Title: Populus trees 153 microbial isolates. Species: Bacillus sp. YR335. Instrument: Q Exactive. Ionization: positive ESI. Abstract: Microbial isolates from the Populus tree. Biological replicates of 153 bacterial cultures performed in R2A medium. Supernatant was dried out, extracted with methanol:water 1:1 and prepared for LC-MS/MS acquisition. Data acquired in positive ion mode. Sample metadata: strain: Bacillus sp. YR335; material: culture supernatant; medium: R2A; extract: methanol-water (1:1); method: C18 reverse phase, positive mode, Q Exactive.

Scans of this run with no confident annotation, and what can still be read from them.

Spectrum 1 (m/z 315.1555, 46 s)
112.0871=229
114.0552=175 "C5H8NO2+"
116.0709=140 "C5H10NO2+ loss of C9H13NO4"
118.0864=213 "C5H12NO2+ loss of C9H11NO4"
129.1024=159 "C6H13N2O+ loss of C8H10O5"
130.0654=136 "C9H8N+ loss of C5H15NO6"
140.0708=156 "C7H10NO2+ loss of C7H13NO4"
152.0709=204 "C8H10NO2+ loss of C6H13NO4"
168.1021=244 "C9H14NO2+ loss of C5H9NO4"
173.1289=123 "C8H17N2O2+ loss of C6H6O4"
198.0764=143 "C9H12NO4+ loss of C5H11NO2"
211.1080=140 "C10H15N2O3+ loss of C4H8O3"
221.1289=189 "C12H17N2O2+ loss of C2H6O4"
225.1602=270 "C12H21N2O2+ loss of C2H2O4"
227.1396=538 "C11H19N2O3+ loss of C3H4O3"
251.1394=268 "C13H19N2O3+ loss of CH2O2 + H2O"
267.1344=382 "C13H19N2O4+ loss of CH4O2"
269.1499=213 "C13H21N2O4+ loss of CH2O2"
270.0976=108 "C12H16NO6+ loss of C2H7N"
297.1449=1000 "C14H21N2O5+ loss of H2O"
298.1560=397
315.1553=345 "precursor"
Likely formula C14H22N2O6 ([M+H]+, ion C14H23N2O6+). Class: Carboxylic acids and derivatives. (p = 0.89)

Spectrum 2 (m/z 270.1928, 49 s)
112.0758=44 "C6H10NO+ loss of C6H14N4O"
126.0915=148 "C7H12NO+ loss of C5H12N4O"
128.1071=31 "C7H14NO+ loss of C5H10N4O"
183.1495=35 "C10H19N2O+ loss of C2H5N3O"
210.1604=23 "C11H20N3O+ loss of CH4N2O"
211.1444=405 "C11H19N2O2+ loss of CH5N3"
212.1480=27
229.1550=38
253.1663=145 "C12H21N4O2+ loss of NH3"
270.1929=1000 "precursor"
Likely formula C12H23N5O2 ([M+H]+, ion C12H24N5O2+). Class: Carboxylic acids and derivatives. This scan alone may not settle the call. (p = 0.91).
Structure candidates for C12H23N5O2 [M+H]+, most likely first: cyclo(L-Leu-Arg), CC(C)CC1NC(=O)C(CCCNC(=N)N)NC1=O (26%) | CCC(C)C1NC(=O)C(CCCNC(=N)N)NC1=O (in silico) (3%) | not listed (71%)

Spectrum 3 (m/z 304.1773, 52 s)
126.0915=30 "C7H12NO+ loss of C8H10N4O"
128.1072=28 "C7H14NO+ loss of C8H8N4O"
217.1340=42 "C13H17N2O+ loss of C2H5N3O"
244.1449=56 "C14H18N3O+ loss of CH4N2O"
245.1289=549 "C14H17N2O2+ loss of CH5N3"
246.1324=40
287.1507=164 "C15H19N4O2+ loss of NH3"
304.1774=1000 "precursor"
Tentatively N=C(N)NCCCC1NC(=O)C(Cc2ccccc2)NC1=O or a related isomer (C15H21N5O2, [M+H]+). Class: Carboxylic acids and derivatives. (p = 0.64).
Structure candidates for C15H21N5O2 [M+H]+, most likely first: N=C(N)NCCCC1NC(=O)C(Cc2ccccc2)NC1=O (64%) | not listed (36%)

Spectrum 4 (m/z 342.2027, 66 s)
126.0916=1000 "C7H12NO+"
127.0868=58 "C6H11N2O+"
127.0948=41
140.1072=52 "C8H14NO+"
155.0818=104 "C7H11N2O2+ loss of C9H17NO3"
167.1546=104 "C10H19N2+ loss of C6H9NO5"
195.1496=58 "C11H19N2O+ loss of C5H9NO4"
210.0766=124 "C10H12NO4+ loss of C6H16N2O"
223.1445=83 "C12H19N2O2+ loss of C4H9NO3"
239.1759=316 "C13H23N2O2+ loss of C3H5NO3"
267.1708=52 "C14H23N2O3+ loss of C2H5NO2"
284.1399=99
326.1615=42
342.2007=88 "precursor"
Tentative composition C16H28N3O5+. This scan alone may not settle the call. (p = 0.80)

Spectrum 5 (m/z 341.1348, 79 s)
100.0759=116 "C5H10NO+"
107.0494=92 "C7H7O+"
110.0717=92
116.0708=117 "C5H10NO2+"
126.0916=1000 "C7H12NO+"
129.1024=74 "C6H13N2O+"
138.0916=138 "C8H12NO+"
164.0822=116
166.0865=132 "C9H12NO2+ loss of C6H9NO5"
184.0971=396 "C9H14NO3+ loss of C6H7NO4"
194.0814=73 "C10H12NO3+ loss of C5H9NO4"
199.1445=238
210.0763=147 "C10H12NO4+ loss of C5H9NO3"
212.0922=208 "C10H14NO4+ loss of C5H7NO3"
224.0923=202 "C11H14NO4+ loss of C4H7NO3"
227.1030=83 "C10H15N2O4+ loss of C5H6O3"
239.1759=367
267.1705=101
279.1468=91
296.1728=177
323.1241=119 "C15H19N2O6+ loss of H2O"
341.1340=225 "precursor"
Tentative composition C15H21N2O7+. (p = 0.87).
Structure candidates for C15H20N2O7 [M+H]+, most likely first: CCOC(=O)NC(=O)COC(=O)CN1C(=O)C2CCCCC2C1=O (10%) | CC1CC(=O)N(OC(=O)CCCCCNC(=O)C=CC(=O)O)C1=O (8%) | not listed (82%)

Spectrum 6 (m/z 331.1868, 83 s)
106.0501=242 "C3H8NO3+"
116.0708=63 "C5H10NO2+"
129.1024=63 "C6H13N2O+"
184.0971=187 "C9H14NO3+ loss of C6H13NO3"
197.1287=193 "C10H17N2O2+ loss of C5H10O4"
198.1324=66
212.0921=159 "C10H14NO4+ loss of C5H13NO2"
223.1445=276 "C12H19N2O2+ loss of C3H8O4"
267.1344=61 "C13H19N2O4+ loss of C2H8O2"
295.1294=426
295.1648=50 "C15H23N2O4+ loss of 2 H2O"
313.1400=181
313.1763=1000 "C15H25N2O5+ loss of H2O"
314.1794=114
331.1870=205 "precursor"
Tentative composition C15H27N2O6+. (p = 0.84)

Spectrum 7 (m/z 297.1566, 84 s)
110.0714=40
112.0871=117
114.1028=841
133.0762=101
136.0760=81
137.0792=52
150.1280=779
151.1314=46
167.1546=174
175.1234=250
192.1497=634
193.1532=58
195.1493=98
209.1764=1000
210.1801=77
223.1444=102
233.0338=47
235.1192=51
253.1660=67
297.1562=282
Fragments with one fitting formula: 167.1546 C10H19N2+, 150.1280 C10H16N+, 136.0760 C8H10NO+, 133.0762 C8H9N2+, 114.1028 C5H12N3+, 112.0871 C5H10N3+.

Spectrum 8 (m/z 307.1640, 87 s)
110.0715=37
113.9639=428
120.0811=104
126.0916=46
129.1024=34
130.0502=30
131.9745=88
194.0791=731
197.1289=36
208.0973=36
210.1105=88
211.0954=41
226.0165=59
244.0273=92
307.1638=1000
Fragments with one fitting formula: 126.0916 C7H12NO+, 110.0715 C5H8N3+.

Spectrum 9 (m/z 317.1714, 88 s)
112.0759=74 "C6H10NO+"
116.0708=220 "C5H10NO2+"
132.1022=55 "C6H14NO2+ loss of C8H11NO4"
140.0709=1000 "C7H10NO2+ loss of C7H15NO4"
158.0816=78 "C7H12NO3+ loss of C7H13NO3"
158.0968=185 "C11H12N+ loss of C3H13NO6"
173.1288=168 "C8H17N2O2+ loss of C6H8O4"
212.0922=45 "C10H14NO4+ loss of C4H11NO2"
253.1552=670 "C13H21N2O3+ loss of CH2O2 + H2O"
254.1589=58
299.1607=102 "C14H23N2O5+ loss of H2O"
Likely formula C14H24N2O6 ([M+H]+, ion C14H25N2O6+). (p = 0.86)

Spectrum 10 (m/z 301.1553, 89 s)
116.0708=129 "C5H10NO2+ loss of C12H11NO"
121.0650=1000 "C8H9O+ loss of C9H12N2O2"
122.0684=53
136.0759=79 "C8H10NO+ loss of C9H11NO2"
142.0865=402 "C7H12NO2+ loss of C10H9NO"
181.0975=324 "C9H13N2O2+ loss of C8H8O"
184.0971=118 "C9H14NO3+ loss of C8H7N"
212.0921=97
255.1708=66
257.1653=139 "C16H21N2O+ loss of CO2"
261.1239=363 "C14H17N2O3+ loss of C3H4"
283.1293=101
301.1552=385 "precursor"
Likely formula C17H20N2O3 ([M+H]+, ion C17H21N2O3+). (p = 0.78)

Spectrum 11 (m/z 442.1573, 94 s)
110.0715=38 "C5H8N3+"
129.1025=55 "C6H13N2O+"
178.0727=357 "C7H8N5O+"
206.0677=153 "C8H8N5O2+"
224.0784=37 "C8H10N5O3+"
245.1139=46 "C10H17N2O5+ loss of C7H7N3O4"
260.1146=78 "C12H14N5O2+ loss of C5H10O7"
263.1029=44 "C13H15N2O4+ loss of C4H9N3O5"
268.0820=28 "C12H14NO6+ loss of C5H10N4O3"
278.1257=44 "C12H16N5O3+ loss of C5H8O6"
280.1047=273 "C11H14N5O4+ loss of C6H10O5"
298.1152=268 "C11H16N5O5+ loss of C6H8O4"
310.0921=46 "C14H16NO7+ loss of C3H8N4O2"
322.1154=188 "C13H16N5O5+ loss of C4H8O4"
338.1467=197 "C14H20N5O5+ loss of C3H4O4"
350.1099=92 "C14H16N5O6+ loss of C3H8O3"
359.1250=61
359.1608=61
380.1579=83 "C16H22N5O6+ loss of CH2O3"
407.1820=30
424.1468=101 "C17H22N5O8+ loss of H2O"
442.1577=1000 "precursor"
Tentative composition C17H24N5O9+. (p = 0.56)

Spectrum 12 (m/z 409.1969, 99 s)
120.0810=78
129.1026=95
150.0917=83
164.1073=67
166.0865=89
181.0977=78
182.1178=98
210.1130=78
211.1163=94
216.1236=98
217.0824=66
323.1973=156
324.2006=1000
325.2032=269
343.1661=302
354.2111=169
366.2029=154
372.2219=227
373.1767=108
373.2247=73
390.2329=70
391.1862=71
Tentative composition C20H29N2O7+. Some main peaks are unassigned, so the spectrum may be mixed.

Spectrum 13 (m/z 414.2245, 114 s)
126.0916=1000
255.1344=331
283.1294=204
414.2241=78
Tentative formulas, best first: C19H32N3O7+ 0.28. Fragments with one fitting formula: 126.0916 C7H12NO+.

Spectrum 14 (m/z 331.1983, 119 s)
112.0872=50 "C5H10N3+"
116.0709=53 "C5H10NO2+"
158.0928=50 "C6H12N3O2+ loss of C8H15NO3"
173.1289=37 "C8H17N2O2+ loss of C6H10N2O3"
175.1193=809 "C6H15N4O2+ loss of C8H12O3"
185.1077=41 "C12H13N2+ loss of C2H14N2O5"
200.1033=41 "C8H14N3O3+ loss of C6H13NO2"
253.1553=53 "C13H21N2O3+ loss of CH6N2O2"
254.1392=97 "C13H20NO4+ loss of CH7N3O"
278.1505=48 "C14H20N3O3+ loss of 2 H2O + NH3"
296.1611=78 "C14H22N3O4+ loss of H2O + NH3"
331.1983=1000 "precursor"
Likely formula C14H26N4O5 ([M+H]+, ion C14H27N4O5+). Class: Carboxylic acids and derivatives. (p = 0.87)

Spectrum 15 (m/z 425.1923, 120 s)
102.0552=159 "C4H8NO2+"
116.0708=101 "C5H10NO2+"
120.0810=54
126.0916=77 "C7H12NO+"
129.1024=60 "C6H13N2O+"
130.0501=54 "C5H8NO3+"
136.0760=137 "C8H10NO+"
165.0551=57 "C9H9O3+"
182.0815=122 "C9H12NO3+"
213.1237=105 "C10H17N2O3+"
214.1273=57
216.0871=78 "C9H14NO5+"
263.1396=124 "C14H19N2O3+ loss of C6H10O5"
264.1236=79 "C14H18NO4+ loss of C6H11NO4"
305.1500=60 "C16H21N2O4+ loss of C4H8O4"
341.1503=410 "C19H21N2O4+ loss of CH8O4"
342.1540=63
371.1609=47 "C20H23N2O5+ loss of 3 H2O"
380.2183=74
389.1714=1000 "C20H25N2O6+ loss of 2 H2O"
390.1747=165
407.1815=79 "C20H27N2O7+ loss of H2O"
Likely formula C20H28N2O8 ([M+H]+, ion C20H29N2O8+). Class: Carboxylic acids and derivatives. (p = 0.88).
Structure candidates for C20H28N2O8 [M+H]+, most likely first: O=C(O)C(Cc1ccccc1)NC(=O)C1CCCN1CC(=O)C(O)C(O)C(O)CO (in silico) (7%) | O=C(O)C(Cc1ccccc1)NC(=O)C1CCCN1CC1(O)OC(CO)C(O)C1O (in silico) (6%) | not listed (87%)

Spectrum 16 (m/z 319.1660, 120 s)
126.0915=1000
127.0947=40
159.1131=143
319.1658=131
Tentative formulas, best first: C17H23N2O4+ 0.45. Fragments with one fitting formula: 159.1131 C7H15N2O2+, 126.0915 C7H12NO+.

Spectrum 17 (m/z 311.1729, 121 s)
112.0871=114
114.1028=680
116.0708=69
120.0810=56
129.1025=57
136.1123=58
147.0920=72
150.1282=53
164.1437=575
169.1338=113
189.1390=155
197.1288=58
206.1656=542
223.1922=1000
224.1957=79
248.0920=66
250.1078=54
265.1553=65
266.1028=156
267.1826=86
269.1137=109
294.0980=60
Fragments with one fitting formula: 169.1338 C9H17N2O+, 164.1437 C11H18N+, 150.1282 C10H16N+, 147.0920 C9H11N2+, 136.1123 C9H14N+, 129.1025 C6H13N2O+, 116.0708 C5H10NO2+, 114.1028 C5H12N3+, 112.0871 C5H10N3+.

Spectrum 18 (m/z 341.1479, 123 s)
116.0709=121 "C5H10NO2+"
126.0916=191 "C7H12NO+"
129.1025=68 "C6H13N2O+"
148.0735=75 "C7H11NNaO+ loss of C10H11NO3"
148.1123=50 "C10H14N+ loss of C7H8NNaO4"
154.0740=56
165.0002=52
181.0611=77 "C8H9N2O3+ loss of C9H13NaO"
183.0769=54 "C8H11N2O3+ loss of C9H11NaO"
188.0686=135 "C9H11NNaO2+ loss of C8H11NO2"
194.0791=722 "C8H13NNaO3+ loss of C9H9NO"
199.1809=73
210.0766=292 "C10H12NO4+ loss of C7H10NNa"
210.1369=107 "C11H18N2O2+•"
226.0954=119 "C10H14N2O4+•"
227.0667=111
229.0825=49
233.0925=51 "C12H13N2O3+ loss of C5H9NaO"
295.1295=237
295.1653=64
323.1606=85
341.1479=1000 "precursor"
Tentative composition C17H22N2NaO4+. (p = 0.56)

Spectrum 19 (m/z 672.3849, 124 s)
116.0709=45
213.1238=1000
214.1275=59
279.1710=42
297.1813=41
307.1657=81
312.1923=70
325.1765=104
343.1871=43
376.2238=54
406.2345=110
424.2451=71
Tentative formulas, best first: C36H54N3O9+ 0.18.

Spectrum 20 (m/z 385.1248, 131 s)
128.1072=112 "C7H14NO+"
142.1230=94 "C8H16NO+"
155.0818=40 "C7H11N2O2+"
166.0866=168 "C9H12NO2+"
176.1074=124 "C11H14NO+"
210.0765=1000 "C10H12NO4+ loss of C6H9NO5"
211.0800=73
229.1552=163
339.1194=55 "C15H19N2O7+ loss of CH2O2"
341.1351=139 "C15H21N2O7+ loss of CO2"
Likely formula C16H20N2O9 ([M+H]+, ion C16H21N2O9+). Class: Carboxylic acids and derivatives. (p = 0.84)

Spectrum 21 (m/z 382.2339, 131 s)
110.0715=67 "C5H8N3+"
126.0915=1000 "C7H12NO+"
127.0948=46
213.1237=64 "C10H17N2O3+ loss of C9H15NO2"
224.1033=53 "C10H14N3O3+ loss of C9H18O2"
239.1758=615 "C13H23N2O2+ loss of C6H9NO3"
240.1796=57
252.0983=64 "C11H14N3O4+ loss of C8H18O"
267.1708=110 "C14H23N2O3+ loss of C5H9NO2"
382.2344=92 "precursor"
Tentative composition C19H32N3O5+. This ion alone may not settle the call. (p = 0.75)

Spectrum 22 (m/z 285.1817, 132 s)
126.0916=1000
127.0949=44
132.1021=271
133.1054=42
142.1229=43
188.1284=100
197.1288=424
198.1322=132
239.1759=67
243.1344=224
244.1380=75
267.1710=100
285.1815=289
Tentative formulas, best first: C14H25N2O4+ 0.87. If right, neutral C14H24N2O4, [M+H]+. Under C14H25N2O4+: main product ions: 267.1710 C14H23N2O3+, 243.1344 C11H19N2O4+, 239.1759 C13H23N2O2+, 197.1288 C10H17N2O2+, 188.1284 C9H18NO3+, 142.1229 C8H16NO+, 132.1021 C6H14NO2+, 126.0916 C7H12NO+. Mass differences fit C3H6 to 243.1344.
